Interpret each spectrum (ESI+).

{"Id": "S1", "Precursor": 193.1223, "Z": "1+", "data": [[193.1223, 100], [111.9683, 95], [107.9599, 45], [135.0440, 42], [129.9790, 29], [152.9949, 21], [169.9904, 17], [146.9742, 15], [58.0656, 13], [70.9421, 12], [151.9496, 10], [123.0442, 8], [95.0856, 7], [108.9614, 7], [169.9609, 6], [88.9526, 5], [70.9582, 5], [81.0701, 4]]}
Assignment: Ion formula probably C12H17O2+. The call may need more than this one scan. Some main peaks are unassigned, so the spectrum may be mixed. It comes off at 7.2 min.

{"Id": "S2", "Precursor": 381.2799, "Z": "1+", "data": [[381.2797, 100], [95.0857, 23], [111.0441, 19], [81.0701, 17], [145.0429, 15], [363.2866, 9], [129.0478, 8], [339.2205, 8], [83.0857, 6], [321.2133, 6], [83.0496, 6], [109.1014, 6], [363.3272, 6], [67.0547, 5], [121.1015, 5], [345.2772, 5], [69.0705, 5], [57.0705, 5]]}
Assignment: Small ions: 121.1015 C9H13+, 111.0441 C6H7O2+, 109.1014 C8H13+, 95.0857 C7H11+, 83.0857 C6H11+, 83.0496 C5H7O+, 81.0701 C6H9+, 69.0705 C5H9+, 67.0547 C5H7+, 57.0705 C4H9+. Ranked ion formulas (unconfirmed): C26H37O2+ (score 0.20, explains 57%). It comes off at 7.2 min.

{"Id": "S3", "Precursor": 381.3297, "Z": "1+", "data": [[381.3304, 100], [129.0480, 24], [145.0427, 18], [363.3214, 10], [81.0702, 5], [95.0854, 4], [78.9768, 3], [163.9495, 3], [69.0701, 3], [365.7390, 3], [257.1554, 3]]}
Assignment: Small ions: 95.0854 C7H11+, 81.0702 C6H9+, 69.0701 C5H9+. It comes off at 7.4 min.

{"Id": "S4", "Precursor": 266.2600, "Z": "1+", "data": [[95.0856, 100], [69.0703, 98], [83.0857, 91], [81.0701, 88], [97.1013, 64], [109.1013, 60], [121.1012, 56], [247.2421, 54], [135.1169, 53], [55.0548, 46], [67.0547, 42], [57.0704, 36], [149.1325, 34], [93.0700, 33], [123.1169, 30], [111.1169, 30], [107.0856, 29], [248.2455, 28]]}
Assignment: Small ions: 149.1325 C11H17+, 135.1169 C10H15+, 123.1169 C9H15+, 121.1012 C9H13+, 111.1169 C8H15+, 109.1013 C8H13+, 107.0856 C8H11+, 97.1013 C7H13+, 95.0856 C7H11+, 93.0700 C7H9+, 83.0857 C6H11+, 81.0701 C6H9+, 69.0703 C5H9+, 67.0547 C5H7+, 57.0704 C4H9+, 55.0548 C4H7+. Ranked ion formulas (unconfirmed): C16H32N3+ (score 0.44, explains 91%). It comes off at 7.3 min.

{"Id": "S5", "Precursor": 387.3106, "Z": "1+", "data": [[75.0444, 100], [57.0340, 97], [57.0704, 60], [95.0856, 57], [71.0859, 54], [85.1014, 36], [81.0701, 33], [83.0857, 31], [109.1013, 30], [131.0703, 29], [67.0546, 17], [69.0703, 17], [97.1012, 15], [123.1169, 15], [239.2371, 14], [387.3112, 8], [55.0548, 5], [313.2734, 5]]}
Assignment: C22H43O5+; most likely C22H42O5 as [M+H]+. No structure assigned. (p = 0.85). It comes off at 7.3 min.
Peak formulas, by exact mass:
- 55.0548 C4H7+
- 57.0340 C3H5O+
- 57.0704 C4H9+
- 67.0546 C5H7+
- 69.0703 C5H9+
- 71.0859 C5H11+
- 75.0444 C3H7O2+
- 81.0701 C6H9+
- 83.0857 C6H11+
- 85.1014 C6H13+
- 95.0856 C7H11+
- 97.1012 C7H13+
- 109.1013 C8H13+
- 123.1169 C9H15+
- 131.0703 C6H11O3+
- 239.2371 C16H31O+
- 313.2734 C19H37O3+ loss of C3H6O2
- 387.3112 C22H43O5+ precursor

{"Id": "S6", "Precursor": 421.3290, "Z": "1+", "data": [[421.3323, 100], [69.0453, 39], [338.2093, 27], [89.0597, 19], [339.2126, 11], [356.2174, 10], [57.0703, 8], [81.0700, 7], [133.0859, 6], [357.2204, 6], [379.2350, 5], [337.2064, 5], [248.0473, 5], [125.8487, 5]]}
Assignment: Small ions: 133.0859 C6H13O3+, 89.0597 C4H9O2+, 81.0700 C6H9+, 69.0453 C3H5N2+, 57.0703 C4H9+. It comes off at 7.5 min.

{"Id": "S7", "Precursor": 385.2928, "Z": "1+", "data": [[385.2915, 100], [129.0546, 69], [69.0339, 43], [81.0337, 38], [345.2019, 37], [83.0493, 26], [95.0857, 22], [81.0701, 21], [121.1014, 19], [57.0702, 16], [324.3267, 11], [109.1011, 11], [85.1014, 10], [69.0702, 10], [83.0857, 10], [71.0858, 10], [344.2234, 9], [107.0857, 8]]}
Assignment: Small ions: 129.0546 C6H9O3+, 121.1014 C9H13+, 109.1011 C8H13+, 107.0857 C8H11+, 95.0857 C7H11+, 85.1014 C6H13+, 83.0857 C6H11+, 83.0493 C5H7O+, 81.0701 C6H9+, 81.0337 C5H5O+, 71.0858 C5H11+, 69.0702 C5H9+, 69.0339 C4H5O+, 57.0702 C4H9+. It comes off at 7.2 min.

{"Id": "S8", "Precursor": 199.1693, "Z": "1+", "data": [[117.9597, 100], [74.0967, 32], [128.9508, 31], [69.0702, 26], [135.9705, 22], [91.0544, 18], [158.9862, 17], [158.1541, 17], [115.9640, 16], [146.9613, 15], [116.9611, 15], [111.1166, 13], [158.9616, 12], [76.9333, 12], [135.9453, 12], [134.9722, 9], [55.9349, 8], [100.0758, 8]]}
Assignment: C12H23O2+; most likely C12H22O2 as [M+H]+. No structure assigned. Some main peaks are unassigned, so the spectrum may be mixed. It comes off at 7.2 min.

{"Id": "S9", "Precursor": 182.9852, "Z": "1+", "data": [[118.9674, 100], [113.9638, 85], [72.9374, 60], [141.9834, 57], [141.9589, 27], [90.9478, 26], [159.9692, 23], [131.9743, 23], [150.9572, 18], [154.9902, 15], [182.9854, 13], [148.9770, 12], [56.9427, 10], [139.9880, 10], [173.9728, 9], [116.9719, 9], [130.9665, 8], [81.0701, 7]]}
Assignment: Likely inorganic or metal-containing ion. (p = 0.80). It comes off at 7.3 min.

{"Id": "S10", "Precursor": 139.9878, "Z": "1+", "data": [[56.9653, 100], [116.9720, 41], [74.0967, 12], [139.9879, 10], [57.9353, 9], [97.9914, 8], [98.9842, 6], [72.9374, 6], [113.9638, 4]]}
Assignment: Likely inorganic or metal-containing ion. (p = 0.80). It comes off at 7.3 min.

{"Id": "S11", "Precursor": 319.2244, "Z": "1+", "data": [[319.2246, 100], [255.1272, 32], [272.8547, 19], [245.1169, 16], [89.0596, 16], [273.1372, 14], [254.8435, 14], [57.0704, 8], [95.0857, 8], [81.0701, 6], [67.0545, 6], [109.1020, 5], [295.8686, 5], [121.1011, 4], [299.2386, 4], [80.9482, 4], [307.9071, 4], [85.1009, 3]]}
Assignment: Ion formula probably C18H32NaO3+. Another ion of the same compound would help confirm this. It comes off at 7.4 min.

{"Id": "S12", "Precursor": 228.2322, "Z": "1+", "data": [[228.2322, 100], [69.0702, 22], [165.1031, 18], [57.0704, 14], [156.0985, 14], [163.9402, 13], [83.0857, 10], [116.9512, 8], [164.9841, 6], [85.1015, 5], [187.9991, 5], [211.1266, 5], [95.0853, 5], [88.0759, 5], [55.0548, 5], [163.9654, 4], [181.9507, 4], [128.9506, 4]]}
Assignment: C14H30NO+; most likely C14H29NO as [M+H]+. No structure assigned. It comes off at 7.2 min.

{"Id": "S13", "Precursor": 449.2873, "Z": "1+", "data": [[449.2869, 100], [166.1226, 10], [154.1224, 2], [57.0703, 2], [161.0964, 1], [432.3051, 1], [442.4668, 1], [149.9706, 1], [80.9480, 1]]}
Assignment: The ion is C24H42NaO6+. Another ion of the same compound would help confirm this. It comes off at 7.3 min.

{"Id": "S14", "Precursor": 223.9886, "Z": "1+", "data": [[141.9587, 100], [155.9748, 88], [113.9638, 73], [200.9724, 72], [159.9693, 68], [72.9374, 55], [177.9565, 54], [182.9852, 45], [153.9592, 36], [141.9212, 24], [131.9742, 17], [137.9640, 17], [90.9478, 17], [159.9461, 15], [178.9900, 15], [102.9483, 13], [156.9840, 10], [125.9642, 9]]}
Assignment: Likely inorganic or metal-containing ion. (p = 0.80). It comes off at 7.2 min.

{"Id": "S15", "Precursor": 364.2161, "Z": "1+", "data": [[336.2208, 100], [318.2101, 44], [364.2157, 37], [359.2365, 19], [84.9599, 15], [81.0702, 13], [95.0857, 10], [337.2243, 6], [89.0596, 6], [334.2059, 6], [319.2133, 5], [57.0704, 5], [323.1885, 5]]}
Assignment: Neutral losses: CO to 336.2208, CH2O2 to 318.2101. Small ions: 95.0857 C7H11+, 89.0596 C4H9O2+, 81.0702 C6H9+. Ranked ion formulas (unconfirmed): C17H34NO5S+ (score 0.49, explains 75%). It comes off at 7.3 min.

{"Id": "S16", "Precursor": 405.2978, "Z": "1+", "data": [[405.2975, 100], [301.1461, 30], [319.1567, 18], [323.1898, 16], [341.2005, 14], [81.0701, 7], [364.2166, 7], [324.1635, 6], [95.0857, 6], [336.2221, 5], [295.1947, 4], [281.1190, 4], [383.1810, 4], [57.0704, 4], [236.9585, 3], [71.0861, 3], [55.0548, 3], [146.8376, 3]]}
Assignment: Small ions: 95.0857 C7H11+, 81.0701 C6H9+, 71.0861 C5H11+, 57.0704 C4H9+, 55.0548 C4H7+. It comes off at 7.5 min.

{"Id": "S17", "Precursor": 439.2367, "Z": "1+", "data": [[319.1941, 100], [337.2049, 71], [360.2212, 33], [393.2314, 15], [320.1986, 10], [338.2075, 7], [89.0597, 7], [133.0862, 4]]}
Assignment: Neutral losses: CH2O2 to 393.2314. Small ions: 89.0597 C4H9O2+. Ranked ion formulas (unconfirmed): C21H35N4O4S+ (score 0.31, explains 94%). It comes off at 7.5 min.

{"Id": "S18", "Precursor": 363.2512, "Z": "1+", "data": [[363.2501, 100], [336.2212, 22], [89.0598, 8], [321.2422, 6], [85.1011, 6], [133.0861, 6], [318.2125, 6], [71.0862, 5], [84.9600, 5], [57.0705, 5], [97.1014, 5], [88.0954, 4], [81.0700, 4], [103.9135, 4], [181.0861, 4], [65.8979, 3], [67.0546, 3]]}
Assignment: Ion formula probably C20H36NaO4+. Another ion of the same compound would help confirm this. (p = 0.58). It comes off at 7.3 min.
Peak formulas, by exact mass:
- 57.0705 C4H9+
- 67.0546 C5H7+
- 71.0862 C5H11+
- 81.0700 C6H9+
- 85.1011 C6H13+
- 97.1014 C7H13+
- 181.0861 C10H13O3+
- 321.2422 C20H33O3+ loss of H3NaO
- 363.2501 C20H36NaO4+ precursor

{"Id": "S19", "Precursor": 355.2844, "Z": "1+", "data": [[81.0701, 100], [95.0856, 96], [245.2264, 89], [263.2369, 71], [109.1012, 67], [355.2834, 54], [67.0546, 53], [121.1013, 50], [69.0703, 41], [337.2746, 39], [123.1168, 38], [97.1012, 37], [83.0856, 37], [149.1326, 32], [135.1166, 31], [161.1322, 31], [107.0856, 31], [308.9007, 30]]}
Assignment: C21H39O4+; most likely C21H38O4 as [M+H]+. No structure assigned. (p = 0.96). It comes off at 7.5 min.
Peak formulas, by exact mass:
- 67.0546 C5H7+
- 69.0703 C5H9+
- 81.0701 C6H9+
- 83.0856 C6H11+
- 95.0856 C7H11+
- 97.1012 C7H13+
- 107.0856 C8H11+
- 109.1012 C8H13+
- 121.1013 C9H13+
- 123.1168 C9H15+
- 135.1166 C10H15+
- 149.1326 C11H17+
- 161.1322 C12H17+
- 245.2264 C18H29+
- 263.2369 C18H31O+ loss of C3H8O3
- 337.2746 C21H37O3+ loss of H2O
- 355.2834 C21H39O4+ precursor

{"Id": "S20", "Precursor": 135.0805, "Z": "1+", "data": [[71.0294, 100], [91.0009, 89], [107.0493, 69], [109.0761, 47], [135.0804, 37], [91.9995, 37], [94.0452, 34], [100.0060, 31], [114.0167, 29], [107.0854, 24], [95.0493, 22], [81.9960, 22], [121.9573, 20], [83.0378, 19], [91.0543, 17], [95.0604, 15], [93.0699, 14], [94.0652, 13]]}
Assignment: The ion is C9H11O+. Some main peaks are unassigned, so the spectrum may be mixed. It comes off at 7.5 min.

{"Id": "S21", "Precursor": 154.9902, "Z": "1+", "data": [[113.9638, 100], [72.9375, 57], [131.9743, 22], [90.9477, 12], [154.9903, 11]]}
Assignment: Likely inorganic or metal-containing ion. (p = 0.80). It comes off at 7.3 min.

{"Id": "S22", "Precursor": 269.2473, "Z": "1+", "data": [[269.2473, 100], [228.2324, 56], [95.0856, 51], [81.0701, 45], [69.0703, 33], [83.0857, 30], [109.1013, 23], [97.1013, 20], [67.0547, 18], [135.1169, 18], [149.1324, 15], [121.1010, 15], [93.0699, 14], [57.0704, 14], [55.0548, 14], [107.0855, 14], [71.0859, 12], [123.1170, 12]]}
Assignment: The ion is C17H33O2+. (p = 1.00). It comes off at 7.2 min.
Peak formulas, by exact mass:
- 55.0548 C4H7+
- 57.0704 C4H9+
- 67.0547 C5H7+
- 69.0703 C5H9+
- 71.0859 C5H11+
- 81.0701 C6H9+
- 83.0857 C6H11+
- 93.0699 C7H9+
- 95.0856 C7H11+
- 97.1013 C7H13+
- 107.0855 C8H11+
- 109.1013 C8H13+
- 121.1010 C9H13+
- 123.1170 C9H15+
- 135.1169 C10H15+
- 269.2473 C17H33O2+ precursor

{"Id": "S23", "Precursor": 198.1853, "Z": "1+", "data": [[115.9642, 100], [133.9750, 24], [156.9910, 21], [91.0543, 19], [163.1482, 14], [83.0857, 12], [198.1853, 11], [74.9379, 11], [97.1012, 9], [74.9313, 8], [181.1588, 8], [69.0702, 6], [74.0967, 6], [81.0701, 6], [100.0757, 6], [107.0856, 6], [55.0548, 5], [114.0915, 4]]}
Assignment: The ion is C12H24NO+. Some main peaks are unassigned, so the spectrum may be mixed. It comes off at 7.3 min.

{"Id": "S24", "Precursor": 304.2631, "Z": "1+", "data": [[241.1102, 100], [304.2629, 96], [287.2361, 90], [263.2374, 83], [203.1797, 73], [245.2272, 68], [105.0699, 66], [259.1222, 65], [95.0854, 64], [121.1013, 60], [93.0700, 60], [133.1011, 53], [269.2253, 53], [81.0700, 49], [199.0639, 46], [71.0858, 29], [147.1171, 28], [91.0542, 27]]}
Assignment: Ion formula probably C20H34NO+. (p = 0.89). It comes off at 7.4 min.
Peak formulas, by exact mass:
- 71.0858 C5H11+
- 81.0700 C6H9+
- 91.0542 C7H7+
- 93.0700 C7H9+
- 95.0854 C7H11+
- 105.0699 C8H9+
- 121.1013 C9H13+
- 133.1011 C10H13+
- 147.1171 C11H15+
- 203.1797 C15H23+
- 245.2272 C18H29+ loss of C2H5NO
- 263.2374 C18H31O+ loss of C2H3N
- 287.2361 C20H31O+ loss of NH3
- 304.2629 C20H34NO+ precursor

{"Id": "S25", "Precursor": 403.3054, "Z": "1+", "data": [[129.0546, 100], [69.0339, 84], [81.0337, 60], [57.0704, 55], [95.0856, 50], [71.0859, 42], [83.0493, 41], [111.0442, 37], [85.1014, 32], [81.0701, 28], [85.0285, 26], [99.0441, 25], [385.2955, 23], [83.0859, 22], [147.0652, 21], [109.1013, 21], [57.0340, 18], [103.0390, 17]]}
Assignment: [M+H]+ of C22H42O6; a weak lead is Span 40, CCCCCCCCCCCCCCCC(=O)OCC(O)C1OCC(O)C1O or something close to it. (p = 0.66). It comes off at 7.4 min.
Candidates, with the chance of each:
- Span 40, CCCCCCCCCCCCCCCC(=O)OCC(O)C1OCC(O)C1O as [M+H]+ 0.66
- CCCCCCCCCCCCCCCC(=O)OC(C(O)CO)C(O)C(O)CO as [M+H-H2O]+ 0.07
- CCCCCCCCCCCCCCCC(=O)OC(CO)C(O)C(O)C(O)CO as [M+H-H2O]+ 0.06
- 2,3,4,5,6-pentahydroxyhexyl hexadecanoate, CCCCCCCCCCCCCCCC(=O)OCC(O)C(O)C(O)C(O)CO as [M+H-H2O]+ 0.05
- CCCCCCCCCCCCCCCC(=O)OC(CO)C1OCC(O)C1O as [M+H]+ 0.04
- something else 0.12
Peak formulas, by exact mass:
- 57.0340 C3H5O+
- 57.0704 C4H9+
- 69.0339 C4H5O+
- 71.0859 C5H11+
- 81.0337 C5H5O+
- 81.0701 C6H9+
- 83.0493 C5H7O+
- 83.0859 C6H11+
- 85.0285 C4H5O2+
- 85.1014 C6H13+
- 95.0856 C7H11+
- 99.0441 C5H7O2+
- 103.0390 C4H7O3+
- 109.1013 C8H13+
- 111.0442 C6H7O2+
- 129.0546 C6H9O3+
- 147.0652 C6H11O4+
- 385.2955 C22H41O5+ loss of H2O

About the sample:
Source: Mus musculus
Mass spectrometer: Q Exactive
This injection: method: C18 reverse phase, positive mode, Q Exactive; material: serum; extract: methanol-water (4:1); health: healthy; strain: C57BL/6N; treatment: control (no sleep deprivation)
Project: ONR Primary - plasma
